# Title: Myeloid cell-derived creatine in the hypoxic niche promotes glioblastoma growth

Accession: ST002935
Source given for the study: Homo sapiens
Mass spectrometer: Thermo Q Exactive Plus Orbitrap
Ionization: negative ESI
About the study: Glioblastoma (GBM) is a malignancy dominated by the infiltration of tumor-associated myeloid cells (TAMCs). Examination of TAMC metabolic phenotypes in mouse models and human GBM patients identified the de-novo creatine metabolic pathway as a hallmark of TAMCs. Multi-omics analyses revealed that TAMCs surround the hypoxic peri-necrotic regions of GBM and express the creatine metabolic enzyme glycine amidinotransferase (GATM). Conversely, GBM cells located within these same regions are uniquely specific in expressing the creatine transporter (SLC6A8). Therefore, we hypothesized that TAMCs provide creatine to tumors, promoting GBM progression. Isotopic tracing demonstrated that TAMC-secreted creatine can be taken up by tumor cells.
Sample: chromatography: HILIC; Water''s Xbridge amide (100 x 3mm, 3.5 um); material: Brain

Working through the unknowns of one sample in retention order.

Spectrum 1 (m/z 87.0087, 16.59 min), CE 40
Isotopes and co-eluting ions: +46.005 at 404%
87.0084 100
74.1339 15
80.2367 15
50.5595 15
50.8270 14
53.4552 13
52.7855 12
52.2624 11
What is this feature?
The ion is C3H3O3-. Another ion of the same compound would help confirm this.

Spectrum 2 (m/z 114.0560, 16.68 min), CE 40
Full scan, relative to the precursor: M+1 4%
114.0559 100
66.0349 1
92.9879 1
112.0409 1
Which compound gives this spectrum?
C5H8NO2-; most likely C5H9NO2 as [M-H]-. No structure assigned.

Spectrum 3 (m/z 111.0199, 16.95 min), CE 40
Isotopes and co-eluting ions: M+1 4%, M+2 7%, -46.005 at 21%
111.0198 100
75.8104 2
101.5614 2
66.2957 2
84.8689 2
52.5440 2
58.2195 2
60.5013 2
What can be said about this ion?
The ion is C4H3N2O2-. This scan alone may not settle the call.

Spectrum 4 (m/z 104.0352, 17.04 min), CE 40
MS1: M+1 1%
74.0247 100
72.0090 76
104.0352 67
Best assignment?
[M-H]- of C3H7NO3; a weak lead is SERINE, NC(CO)C(=O)O or something close to it. Likely class: Carboxylic acids and derivatives. Estimated probability 0.62.
Peak formulas, by exact mass: 72.0090: C2H2NO2- (loss of CH4O) | 74.0247: C2H4NO2- (loss of CH2O) | 104.0352: C3H6NO3- (precursor)
Chance of each structure for C3H7NO3 [M-H]-: SERINE, NC(CO)C(=O)O: 0.44 | something else: 0.56

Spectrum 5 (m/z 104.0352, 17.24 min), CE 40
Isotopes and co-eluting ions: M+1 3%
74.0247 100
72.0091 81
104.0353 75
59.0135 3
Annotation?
[M-H]- of C3H7NO3; a weak lead is SERINE, NC(CO)C(=O)O or something close to it. Likely class: Carboxylic acids and derivatives. Estimated probability 0.62.
Peak formulas, by exact mass: 72.0091: C2H2NO2- (loss of CH4O) | 74.0247: C2H4NO2- (loss of CH2O) | 104.0353: C3H6NO3- (precursor)
Chance of each structure for C3H7NO3 [M-H]-: SERINE, NC(CO)C(=O)O: 0.44 | something else: 0.56

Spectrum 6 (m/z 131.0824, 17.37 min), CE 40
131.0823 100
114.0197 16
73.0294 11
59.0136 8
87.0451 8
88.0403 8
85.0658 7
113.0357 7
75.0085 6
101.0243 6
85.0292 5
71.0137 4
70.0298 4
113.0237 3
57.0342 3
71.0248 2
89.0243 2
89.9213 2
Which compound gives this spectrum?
By mass alone: 88.0403 C3H6NO2-, 87.0451 C4H7O2-, 85.0658 C5H9O-, 85.0292 C4H5O2-, 73.0294 C3H5O2-, 71.0248 C2H3N2O-, 71.0137 C3H3O2-, 70.0298 C3H4NO-, 59.0136 C2H3O2-, 57.0342 C3H5O-. No confident formula. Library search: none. The spectrum may be mixed.

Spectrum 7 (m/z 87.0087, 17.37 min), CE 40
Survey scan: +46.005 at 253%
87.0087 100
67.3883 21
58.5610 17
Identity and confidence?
The ion is C3H3O3-. Another ion of the same compound would help confirm this.

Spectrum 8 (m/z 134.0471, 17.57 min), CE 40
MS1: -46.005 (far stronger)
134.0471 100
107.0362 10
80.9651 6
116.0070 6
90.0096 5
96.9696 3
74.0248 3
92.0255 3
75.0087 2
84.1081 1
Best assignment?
The ion is C5H4N5-.

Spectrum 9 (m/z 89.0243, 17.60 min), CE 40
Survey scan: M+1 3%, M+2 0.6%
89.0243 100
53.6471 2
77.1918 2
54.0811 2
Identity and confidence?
The ion is C3H5O3-. This scan alone may not settle the call.

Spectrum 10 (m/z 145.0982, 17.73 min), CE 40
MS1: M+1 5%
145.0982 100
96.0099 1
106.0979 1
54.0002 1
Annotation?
Best ion formula, uncertain: C6H13N2O2-.

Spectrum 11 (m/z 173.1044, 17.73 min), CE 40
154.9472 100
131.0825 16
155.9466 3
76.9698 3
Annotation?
Best ion formula, uncertain: C6H13N4O2-. This spectrum alone may not be enough to confirm it. Much of the strong signal is not assigned to this ion. The spectrum may be mixed.

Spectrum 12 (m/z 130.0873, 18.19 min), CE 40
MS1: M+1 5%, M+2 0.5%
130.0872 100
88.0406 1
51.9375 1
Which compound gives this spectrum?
The ion is C6H12NO2-. This scan alone may not settle the call. Estimated probability 0.96.
Peak formulas, by exact mass: 88.0406: C3H6NO2- (loss of C3H6) | 130.0872: C6H12NO2- (precursor)

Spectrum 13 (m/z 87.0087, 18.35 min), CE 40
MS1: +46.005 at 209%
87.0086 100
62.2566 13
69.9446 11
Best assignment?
The ion is C3H3O3-. Another ion of the same compound would help confirm this.

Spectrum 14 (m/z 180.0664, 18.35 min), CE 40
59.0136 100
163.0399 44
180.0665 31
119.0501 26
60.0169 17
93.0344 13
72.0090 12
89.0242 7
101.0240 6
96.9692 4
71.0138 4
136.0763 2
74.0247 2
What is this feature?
Neutral losses: NH3 to 163.0399. By mass alone: 101.0240 C4H5O3-, 93.0344 C6H5O-, 72.0090 C2H2NO2-, 59.0136 C2H3O2-. No confident formula. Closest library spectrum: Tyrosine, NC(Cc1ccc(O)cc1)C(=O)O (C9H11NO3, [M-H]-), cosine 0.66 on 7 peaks; too weak to name it. The spectrum may be mixed.

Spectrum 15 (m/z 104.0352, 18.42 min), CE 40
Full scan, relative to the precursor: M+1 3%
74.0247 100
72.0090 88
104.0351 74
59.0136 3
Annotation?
[M-H]- of C3H7NO3; a weak lead is SERINE, NC(CO)C(=O)O or something close to it. Estimated probability 0.62.
Peak formulas, by exact mass: 72.0090: C2H2NO2- (loss of CH4O) | 74.0247: C2H4NO2- (loss of CH2O) | 104.0351: C3H6NO3- (precursor)
Chance of each structure for C3H7NO3 [M-H]-: SERINE, NC(CO)C(=O)O: 0.44 | something else: 0.56

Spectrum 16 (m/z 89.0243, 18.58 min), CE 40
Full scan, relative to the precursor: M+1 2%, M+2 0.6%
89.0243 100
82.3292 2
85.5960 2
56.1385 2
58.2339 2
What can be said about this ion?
The ion is C3H5O3-. This scan alone may not settle the call.
